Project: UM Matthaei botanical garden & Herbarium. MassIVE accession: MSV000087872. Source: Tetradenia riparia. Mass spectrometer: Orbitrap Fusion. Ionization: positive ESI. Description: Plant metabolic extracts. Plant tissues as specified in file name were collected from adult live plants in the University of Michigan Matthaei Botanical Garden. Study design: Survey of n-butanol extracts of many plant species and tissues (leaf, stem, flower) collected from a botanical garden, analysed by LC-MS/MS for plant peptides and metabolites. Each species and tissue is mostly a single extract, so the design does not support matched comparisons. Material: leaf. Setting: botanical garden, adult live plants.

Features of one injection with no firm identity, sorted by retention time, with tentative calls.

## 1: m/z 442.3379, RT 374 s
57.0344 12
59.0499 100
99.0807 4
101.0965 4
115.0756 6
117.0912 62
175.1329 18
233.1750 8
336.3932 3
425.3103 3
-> Likely PPG (7), CC(O)COC(C)COC(C)COC(C)COC(C)COC(C)COC(C)CO (C21H44O8, [M+NH4]+). Class: Organooxygen compounds.
Assigned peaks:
  m/z 233.1750 C12H25O4+
  m/z 175.1329 C9H19O3+
  m/z 117.0912 C6H13O2+
  m/z 115.0756 C6H11O2+
  m/z 59.0499 C3H7O+
  m/z 57.0344 C3H5O+
Candidates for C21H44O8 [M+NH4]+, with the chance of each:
  PPG (7), CC(O)COC(C)COC(C)COC(C)COC(C)COC(C)COC(C)CO (86%)
  CC(O)COCC(C)OCC(C)OCC(C)OCC(C)OCC(C)OCC(C)O (3%)
  none of these (11%)

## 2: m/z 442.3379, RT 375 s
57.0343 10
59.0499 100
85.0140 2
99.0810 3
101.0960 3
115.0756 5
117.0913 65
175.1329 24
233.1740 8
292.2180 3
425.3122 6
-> Likely PPG (7), CC(O)COC(C)COC(C)COC(C)COC(C)COC(C)COC(C)CO (C21H44O8, [M+NH4]+). Class: Organooxygen compounds.
Assigned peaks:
  m/z 425.3122 C21H45O8+ (NH3 lost)
  m/z 233.1740 C12H25O4+
  m/z 175.1329 C9H19O3+
  m/z 117.0913 C6H13O2+
  m/z 115.0756 C6H11O2+
  m/z 59.0499 C3H7O+
  m/z 57.0343 C3H5O+
Candidates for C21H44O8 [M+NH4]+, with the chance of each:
  PPG (7), CC(O)COC(C)COC(C)COC(C)COC(C)COC(C)COC(C)CO (86%)
  CC(O)COCC(C)OCC(C)OCC(C)OCC(C)OCC(C)OCC(C)O (3%)
  none of these (11%)

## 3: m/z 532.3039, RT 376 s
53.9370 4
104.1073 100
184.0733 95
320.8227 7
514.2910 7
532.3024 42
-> Likely the lipid PC 18:3 (C26H46NO8P, [M+H]+).
Assigned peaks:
  m/z 532.3024 C26H47NO8P+ precursor
  m/z 514.2910 C26H45NO7P+ (H2O lost)
  m/z 184.0733 C5H15NO4P+
  m/z 104.1073 C5H14NO+

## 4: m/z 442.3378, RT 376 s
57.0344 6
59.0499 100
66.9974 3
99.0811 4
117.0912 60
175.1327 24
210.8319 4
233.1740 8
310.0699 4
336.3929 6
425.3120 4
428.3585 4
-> Likely PPG (7), CC(O)COC(C)COC(C)COC(C)COC(C)COC(C)COC(C)CO (C21H44O8, [M+NH4]+).
Assigned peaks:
  m/z 425.3120 C21H45O8+ (NH3 lost)
  m/z 233.1740 C12H25O4+
  m/z 175.1327 C9H19O3+
  m/z 117.0912 C6H13O2+
  m/z 59.0499 C3H7O+
  m/z 57.0344 C3H5O+
Candidates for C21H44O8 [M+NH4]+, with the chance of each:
  PPG (7), CC(O)COC(C)COC(C)COC(C)COC(C)COC(C)COC(C)CO (85%)
  CC(O)COCC(C)OCC(C)OCC(C)OCC(C)OCC(C)OCC(C)O (3%)
  none of these (12%)

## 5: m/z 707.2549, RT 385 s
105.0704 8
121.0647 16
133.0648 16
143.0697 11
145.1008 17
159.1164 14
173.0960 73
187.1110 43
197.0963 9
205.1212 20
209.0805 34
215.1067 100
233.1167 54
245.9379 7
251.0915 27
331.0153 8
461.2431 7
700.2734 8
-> By mass alone: 159.1164 C12H15+, 145.1008 C11H13+, 105.0704 C8H9+.

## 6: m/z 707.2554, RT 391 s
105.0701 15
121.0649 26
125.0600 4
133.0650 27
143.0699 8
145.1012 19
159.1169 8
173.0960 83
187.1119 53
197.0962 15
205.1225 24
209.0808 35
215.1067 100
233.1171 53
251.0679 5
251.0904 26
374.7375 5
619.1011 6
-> Formula candidates: C34H43O16+ (score 0.86, explains 90%). The first would be C34H42O16 as [M+H]+. If C34H43O16+: peaks explained: 251.0904 C13H15O5+, 233.1171 C14H17O3+, 215.1067 C14H15O2+, 209.0808 C11H13O4+, 205.1225 C13H17O2+, 197.0962 C14H13O+, 187.1119 C13H15O+, 173.0960 C12H13O+, 159.1169 C12H15+, 145.1012 C11H13+, 143.0699 C7H11O3+, 133.0650 C9H9O+, 125.0600 C7H9O2+, 121.0649 C8H9O+, 105.0701 C8H9+.

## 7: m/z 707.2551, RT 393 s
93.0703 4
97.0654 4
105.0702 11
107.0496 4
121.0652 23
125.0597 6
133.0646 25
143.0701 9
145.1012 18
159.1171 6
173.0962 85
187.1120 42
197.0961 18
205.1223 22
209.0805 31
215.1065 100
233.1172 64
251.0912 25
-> Ion formula probably C35H39N4O12+. Another ion of the same compound would help confirm this.
Assigned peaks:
  m/z 251.0912 C13H15O5+
  m/z 233.1172 C14H17O3+
  m/z 215.1065 C14H15O2+
  m/z 209.0805 C11H13O4+
  m/z 205.1223 C13H17O2+
  m/z 197.0961 C14H13O+
  m/z 187.1120 C13H15O+
  m/z 173.0962 C12H13O+
  m/z 159.1171 C12H15+
  m/z 145.1012 C11H13+
  m/z 143.0701 C7H11O3+
  m/z 133.0646 C9H9O+
  m/z 125.0597 C7H9O2+
  m/z 121.0652 C8H9O+
  m/z 107.0496 C7H7O+
  m/z 105.0702 C8H9+
  m/z 97.0654 C6H9O+
  m/z 93.0703 C7H9+

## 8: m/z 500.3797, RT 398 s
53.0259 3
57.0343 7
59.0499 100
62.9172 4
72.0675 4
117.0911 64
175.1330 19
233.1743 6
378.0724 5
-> Likely PPG (8), CC(O)COC(C)COC(C)COC(C)COC(C)COC(C)COC(C)COC(C)CO (C24H50O9, [M+NH4]+). Class: Organooxygen compounds.
Assigned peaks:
  m/z 233.1743 C12H25O4+
  m/z 175.1330 C9H19O3+
  m/z 117.0911 C6H13O2+
  m/z 59.0499 C3H7O+
  m/z 57.0343 C3H5O+
Candidates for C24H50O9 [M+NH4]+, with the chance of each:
  PPG (8), CC(O)COC(C)COC(C)COC(C)COC(C)COC(C)COC(C)COC(C)CO (72%)
  CC(O)COC(C)COC(C)COC(C)COCC(C)OCC(C)OCC(C)OCC(C)O (6%)
  none of these (22%)

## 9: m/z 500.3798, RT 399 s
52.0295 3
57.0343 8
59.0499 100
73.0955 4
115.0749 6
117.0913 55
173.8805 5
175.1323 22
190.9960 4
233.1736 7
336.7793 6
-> Likely PPG (8), CC(O)COC(C)COC(C)COC(C)COC(C)COC(C)COC(C)COC(C)CO (C24H50O9, [M+NH4]+). Class: Organooxygen compounds.
Assigned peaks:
  m/z 175.1323 C9H19O3+
  m/z 117.0913 C6H13O2+
  m/z 115.0749 C6H11O2+
  m/z 59.0499 C3H7O+
  m/z 57.0343 C3H5O+
Candidates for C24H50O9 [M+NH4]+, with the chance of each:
  PPG (8), CC(O)COC(C)COC(C)COC(C)COC(C)COC(C)COC(C)COC(C)CO (72%)
  CC(O)COC(C)COC(C)COC(C)COCC(C)OCC(C)OCC(C)OCC(C)O (6%)
  none of these (22%)

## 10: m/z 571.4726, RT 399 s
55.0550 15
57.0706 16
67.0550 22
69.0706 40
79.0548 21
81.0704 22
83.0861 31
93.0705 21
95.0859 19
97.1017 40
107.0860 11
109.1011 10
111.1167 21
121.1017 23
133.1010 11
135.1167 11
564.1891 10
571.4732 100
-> Ion formula probably C37H63O4+.
Assigned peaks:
  m/z 571.4732 C37H63O4+ precursor
  m/z 135.1167 C10H15+
  m/z 133.1010 C10H13+
  m/z 121.1017 C9H13+
  m/z 111.1167 C8H15+
  m/z 109.1011 C8H13+
  m/z 107.0860 C8H11+
  m/z 97.1017 C7H13+
  m/z 95.0859 C7H11+
  m/z 93.0705 C7H9+
  m/z 83.0861 C6H11+
  m/z 81.0704 C6H9+
  m/z 79.0548 C6H7+
  m/z 69.0706 C5H9+
  m/z 67.0550 C5H7+
  m/z 57.0706 C4H9+
  m/z 55.0550 C4H7+

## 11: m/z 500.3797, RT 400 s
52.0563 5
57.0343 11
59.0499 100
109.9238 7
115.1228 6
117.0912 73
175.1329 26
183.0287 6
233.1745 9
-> Likely PPG (8), CC(O)COC(C)COC(C)COC(C)COC(C)COC(C)COC(C)COC(C)CO (C24H50O9, [M+NH4]+).
Assigned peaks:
  m/z 233.1745 C12H25O4+
  m/z 175.1329 C9H19O3+
  m/z 117.0912 C6H13O2+
  m/z 59.0499 C3H7O+
  m/z 57.0343 C3H5O+
Candidates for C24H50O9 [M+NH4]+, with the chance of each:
  PPG (8), CC(O)COC(C)COC(C)COC(C)COC(C)COC(C)COC(C)COC(C)CO (72%)
  CC(O)COC(C)COC(C)COC(C)COCC(C)OCC(C)OCC(C)OCC(C)O (6%)
  none of these (22%)

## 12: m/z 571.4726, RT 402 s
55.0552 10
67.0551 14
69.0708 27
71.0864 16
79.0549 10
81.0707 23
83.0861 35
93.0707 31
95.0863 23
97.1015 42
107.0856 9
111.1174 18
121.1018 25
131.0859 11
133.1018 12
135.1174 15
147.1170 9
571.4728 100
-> Ion formula probably C37H63O4+.
Assigned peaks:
  m/z 571.4728 C37H63O4+ precursor
  m/z 147.1170 C11H15+
  m/z 135.1174 C10H15+
  m/z 133.1018 C10H13+
  m/z 131.0859 C10H11+
  m/z 121.1018 C9H13+
  m/z 111.1174 C8H15+
  m/z 107.0856 C8H11+
  m/z 97.1015 C7H13+
  m/z 95.0863 C7H11+
  m/z 93.0707 C7H9+
  m/z 83.0861 C6H11+
  m/z 81.0707 C6H9+
  m/z 79.0549 C6H7+
  m/z 71.0864 C5H11+
  m/z 69.0708 C5H9+
  m/z 67.0551 C5H7+
  m/z 55.0552 C4H7+

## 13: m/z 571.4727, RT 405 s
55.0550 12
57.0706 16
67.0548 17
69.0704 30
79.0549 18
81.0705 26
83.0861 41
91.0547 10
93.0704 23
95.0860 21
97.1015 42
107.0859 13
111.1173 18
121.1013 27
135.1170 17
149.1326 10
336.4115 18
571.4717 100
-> Ion formula probably C37H63O4+.
Assigned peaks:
  m/z 571.4717 C37H63O4+ precursor
  m/z 149.1326 C11H17+
  m/z 135.1170 C10H15+
  m/z 121.1013 C9H13+
  m/z 111.1173 C8H15+
  m/z 107.0859 C8H11+
  m/z 97.1015 C7H13+
  m/z 95.0860 C7H11+
  m/z 93.0704 C7H9+
  m/z 91.0547 C7H7+
  m/z 83.0861 C6H11+
  m/z 81.0705 C6H9+
  m/z 79.0549 C6H7+
  m/z 69.0704 C5H9+
  m/z 67.0548 C5H7+
  m/z 57.0706 C4H9+
  m/z 55.0550 C4H7+

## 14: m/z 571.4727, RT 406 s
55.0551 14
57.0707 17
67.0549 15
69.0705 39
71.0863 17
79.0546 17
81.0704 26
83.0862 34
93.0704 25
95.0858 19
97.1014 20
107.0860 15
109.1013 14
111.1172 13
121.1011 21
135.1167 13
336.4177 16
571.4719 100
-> Ion formula probably C37H63O4+.
Assigned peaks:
  m/z 571.4719 C37H63O4+ precursor
  m/z 135.1167 C10H15+
  m/z 121.1011 C9H13+
  m/z 111.1172 C8H15+
  m/z 109.1013 C8H13+
  m/z 107.0860 C8H11+
  m/z 97.1014 C7H13+
  m/z 95.0858 C7H11+
  m/z 93.0704 C7H9+
  m/z 83.0862 C6H11+
  m/z 81.0704 C6H9+
  m/z 79.0546 C6H7+
  m/z 71.0863 C5H11+
  m/z 69.0705 C5H9+
  m/z 67.0549 C5H7+
  m/z 57.0707 C4H9+
  m/z 55.0551 C4H7+

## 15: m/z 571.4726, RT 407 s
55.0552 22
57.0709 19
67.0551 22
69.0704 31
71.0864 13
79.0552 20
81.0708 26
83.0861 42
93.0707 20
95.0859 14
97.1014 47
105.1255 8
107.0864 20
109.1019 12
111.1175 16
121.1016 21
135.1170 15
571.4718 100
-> Ion formula probably C37H63O4+.
Assigned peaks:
  m/z 571.4718 C37H63O4+ precursor
  m/z 135.1170 C10H15+
  m/z 121.1016 C9H13+
  m/z 111.1175 C8H15+
  m/z 109.1019 C8H13+
  m/z 107.0864 C8H11+
  m/z 97.1014 C7H13+
  m/z 95.0859 C7H11+
  m/z 93.0707 C7H9+
  m/z 83.0861 C6H11+
  m/z 81.0708 C6H9+
  m/z 79.0552 C6H7+
  m/z 71.0864 C5H11+
  m/z 69.0704 C5H9+
  m/z 67.0551 C5H7+
  m/z 57.0709 C4H9+
  m/z 55.0552 C4H7+

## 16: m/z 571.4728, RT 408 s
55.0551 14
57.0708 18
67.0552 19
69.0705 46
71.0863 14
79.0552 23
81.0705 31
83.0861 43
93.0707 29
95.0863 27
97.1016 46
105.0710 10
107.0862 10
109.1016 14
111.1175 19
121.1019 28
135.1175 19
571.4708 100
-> Ion formula probably C37H63O4+.
Assigned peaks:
  m/z 571.4708 C37H63O4+ precursor
  m/z 135.1175 C10H15+
  m/z 121.1019 C9H13+
  m/z 111.1175 C8H15+
  m/z 109.1016 C8H13+
  m/z 107.0862 C8H11+
  m/z 97.1016 C7H13+
  m/z 95.0863 C7H11+
  m/z 93.0707 C7H9+
  m/z 83.0861 C6H11+
  m/z 81.0705 C6H9+
  m/z 79.0552 C6H7+
  m/z 71.0863 C5H11+
  m/z 69.0705 C5H9+
  m/z 67.0552 C5H7+
  m/z 57.0708 C4H9+
  m/z 55.0551 C4H7+

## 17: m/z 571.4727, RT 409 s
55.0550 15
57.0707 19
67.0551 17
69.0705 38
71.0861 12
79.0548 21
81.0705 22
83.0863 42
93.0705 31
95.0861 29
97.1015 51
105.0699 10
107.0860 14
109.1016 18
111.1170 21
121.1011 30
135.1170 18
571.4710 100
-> Ion formula probably C37H63O4+.
Assigned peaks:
  m/z 571.4710 C37H63O4+ precursor
  m/z 135.1170 C10H15+
  m/z 121.1011 C9H13+
  m/z 111.1170 C8H15+
  m/z 109.1016 C8H13+
  m/z 107.0860 C8H11+
  m/z 105.0699 C8H9+
  m/z 97.1015 C7H13+
  m/z 95.0861 C7H11+
  m/z 93.0705 C7H9+
  m/z 83.0863 C6H11+
  m/z 81.0705 C6H9+
  m/z 79.0548 C6H7+
  m/z 71.0861 C5H11+
  m/z 69.0705 C5H9+
  m/z 67.0551 C5H7+
  m/z 57.0707 C4H9+
  m/z 55.0550 C4H7+

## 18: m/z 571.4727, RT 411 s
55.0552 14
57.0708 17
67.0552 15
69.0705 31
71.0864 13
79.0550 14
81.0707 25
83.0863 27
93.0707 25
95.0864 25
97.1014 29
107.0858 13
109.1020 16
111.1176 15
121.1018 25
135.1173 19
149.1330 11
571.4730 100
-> Ion formula probably C37H63O4+.
Assigned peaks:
  m/z 571.4730 C37H63O4+ precursor
  m/z 149.1330 C11H17+
  m/z 135.1173 C10H15+
  m/z 121.1018 C9H13+
  m/z 111.1176 C8H15+
  m/z 109.1020 C8H13+
  m/z 107.0858 C8H11+
  m/z 97.1014 C7H13+
  m/z 95.0864 C7H11+
  m/z 93.0707 C7H9+
  m/z 83.0863 C6H11+
  m/z 81.0707 C6H9+
  m/z 79.0550 C6H7+
  m/z 71.0864 C5H11+
  m/z 69.0705 C5H9+
  m/z 67.0552 C5H7+
  m/z 57.0708 C4H9+
  m/z 55.0552 C4H7+

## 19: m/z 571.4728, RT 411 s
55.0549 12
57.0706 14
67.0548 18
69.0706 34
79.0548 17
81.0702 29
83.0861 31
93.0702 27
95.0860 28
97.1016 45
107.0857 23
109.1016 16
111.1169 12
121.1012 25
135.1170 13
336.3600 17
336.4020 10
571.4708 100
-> Ion formula probably C37H63O4+.
Assigned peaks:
  m/z 571.4708 C37H63O4+ precursor
  m/z 135.1170 C10H15+
  m/z 121.1012 C9H13+
  m/z 111.1169 C8H15+
  m/z 109.1016 C8H13+
  m/z 107.0857 C8H11+
  m/z 97.1016 C7H13+
  m/z 95.0860 C7H11+
  m/z 93.0702 C7H9+
  m/z 83.0861 C6H11+
  m/z 81.0702 C6H9+
  m/z 79.0548 C6H7+
  m/z 69.0706 C5H9+
  m/z 67.0548 C5H7+
  m/z 57.0706 C4H9+
  m/z 55.0549 C4H7+

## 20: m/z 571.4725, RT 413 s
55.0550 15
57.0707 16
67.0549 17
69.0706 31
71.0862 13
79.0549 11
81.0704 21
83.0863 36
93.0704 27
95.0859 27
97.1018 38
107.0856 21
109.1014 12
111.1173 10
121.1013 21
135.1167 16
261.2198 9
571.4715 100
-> Ion formula probably C37H63O4+.
Assigned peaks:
  m/z 571.4715 C37H63O4+ precursor
  m/z 135.1167 C10H15+
  m/z 121.1013 C9H13+
  m/z 111.1173 C8H15+
  m/z 109.1014 C8H13+
  m/z 107.0856 C8H11+
  m/z 97.1018 C7H13+
  m/z 95.0859 C7H11+
  m/z 93.0704 C7H9+
  m/z 83.0863 C6H11+
  m/z 81.0704 C6H9+
  m/z 79.0549 C6H7+
  m/z 71.0862 C5H11+
  m/z 69.0706 C5H9+
  m/z 67.0549 C5H7+
  m/z 57.0707 C4H9+
  m/z 55.0550 C4H7+

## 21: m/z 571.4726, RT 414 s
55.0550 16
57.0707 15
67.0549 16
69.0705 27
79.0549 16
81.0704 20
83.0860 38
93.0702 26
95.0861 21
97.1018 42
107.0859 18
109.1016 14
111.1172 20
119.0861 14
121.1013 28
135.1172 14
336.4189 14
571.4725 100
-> Ion formula probably C37H63O4+.
Assigned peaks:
  m/z 571.4725 C37H63O4+ precursor
  m/z 135.1172 C10H15+
  m/z 121.1013 C9H13+
  m/z 119.0861 C9H11+
  m/z 111.1172 C8H15+
  m/z 109.1016 C8H13+
  m/z 107.0859 C8H11+
  m/z 97.1018 C7H13+
  m/z 95.0861 C7H11+
  m/z 93.0702 C7H9+
  m/z 83.0860 C6H11+
  m/z 81.0704 C6H9+
  m/z 79.0549 C6H7+
  m/z 69.0705 C5H9+
  m/z 67.0549 C5H7+
  m/z 57.0707 C4H9+
  m/z 55.0550 C4H7+

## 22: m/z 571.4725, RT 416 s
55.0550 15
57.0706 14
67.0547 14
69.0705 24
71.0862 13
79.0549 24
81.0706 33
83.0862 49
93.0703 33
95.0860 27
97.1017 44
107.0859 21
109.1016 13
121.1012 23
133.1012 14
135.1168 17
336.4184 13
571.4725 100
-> Ion formula probably C37H63O4+.
Assigned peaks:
  m/z 571.4725 C37H63O4+ precursor
  m/z 135.1168 C10H15+
  m/z 133.1012 C10H13+
  m/z 121.1012 C9H13+
  m/z 109.1016 C8H13+
  m/z 107.0859 C8H11+
  m/z 97.1017 C7H13+
  m/z 95.0860 C7H11+
  m/z 93.0703 C7H9+
  m/z 83.0862 C6H11+
  m/z 81.0706 C6H9+
  m/z 79.0549 C6H7+
  m/z 71.0862 C5H11+
  m/z 69.0705 C5H9+
  m/z 67.0547 C5H7+
  m/z 57.0706 C4H9+
  m/z 55.0550 C4H7+

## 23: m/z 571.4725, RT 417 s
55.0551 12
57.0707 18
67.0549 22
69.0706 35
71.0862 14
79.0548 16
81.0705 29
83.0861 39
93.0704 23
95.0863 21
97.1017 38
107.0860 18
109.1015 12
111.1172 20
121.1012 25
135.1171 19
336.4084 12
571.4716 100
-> Ion formula probably C37H63O4+.
Assigned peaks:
  m/z 571.4716 C37H63O4+ precursor
  m/z 135.1171 C10H15+
  m/z 121.1012 C9H13+
  m/z 111.1172 C8H15+
  m/z 109.1015 C8H13+
  m/z 107.0860 C8H11+
  m/z 97.1017 C7H13+
  m/z 95.0863 C7H11+
  m/z 93.0704 C7H9+
  m/z 83.0861 C6H11+
  m/z 81.0705 C6H9+
  m/z 79.0548 C6H7+
  m/z 71.0862 C5H11+
  m/z 69.0706 C5H9+
  m/z 67.0549 C5H7+
  m/z 57.0707 C4H9+
  m/z 55.0551 C4H7+

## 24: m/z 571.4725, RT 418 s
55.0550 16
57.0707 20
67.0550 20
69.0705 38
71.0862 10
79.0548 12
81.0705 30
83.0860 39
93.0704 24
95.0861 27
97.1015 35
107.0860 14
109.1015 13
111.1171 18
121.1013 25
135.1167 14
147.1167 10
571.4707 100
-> Ion formula probably C37H63O4+.
Assigned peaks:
  m/z 571.4707 C37H63O4+ precursor
  m/z 147.1167 C11H15+
  m/z 135.1167 C10H15+
  m/z 121.1013 C9H13+
  m/z 111.1171 C8H15+
  m/z 109.1015 C8H13+
  m/z 107.0860 C8H11+
  m/z 97.1015 C7H13+
  m/z 95.0861 C7H11+
  m/z 93.0704 C7H9+
  m/z 83.0860 C6H11+
  m/z 81.0705 C6H9+
  m/z 79.0548 C6H7+
  m/z 71.0862 C5H11+
  m/z 69.0705 C5H9+
  m/z 67.0550 C5H7+
  m/z 57.0707 C4H9+
  m/z 55.0550 C4H7+

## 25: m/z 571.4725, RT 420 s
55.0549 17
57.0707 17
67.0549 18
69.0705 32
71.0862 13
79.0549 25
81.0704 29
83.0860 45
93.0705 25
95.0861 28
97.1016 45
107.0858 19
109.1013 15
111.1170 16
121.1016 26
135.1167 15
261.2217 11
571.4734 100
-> Ion formula probably C37H63O4+.
Assigned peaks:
  m/z 571.4734 C37H63O4+ precursor
  m/z 261.2217 C18H29O+
  m/z 135.1167 C10H15+
  m/z 121.1016 C9H13+
  m/z 111.1170 C8H15+
  m/z 109.1013 C8H13+
  m/z 107.0858 C8H11+
  m/z 97.1016 C7H13+
  m/z 95.0861 C7H11+
  m/z 93.0705 C7H9+
  m/z 83.0860 C6H11+
  m/z 81.0704 C6H9+
  m/z 79.0549 C6H7+
  m/z 71.0862 C5H11+
  m/z 69.0705 C5H9+
  m/z 67.0549 C5H7+
  m/z 57.0707 C4H9+
  m/z 55.0549 C4H7+
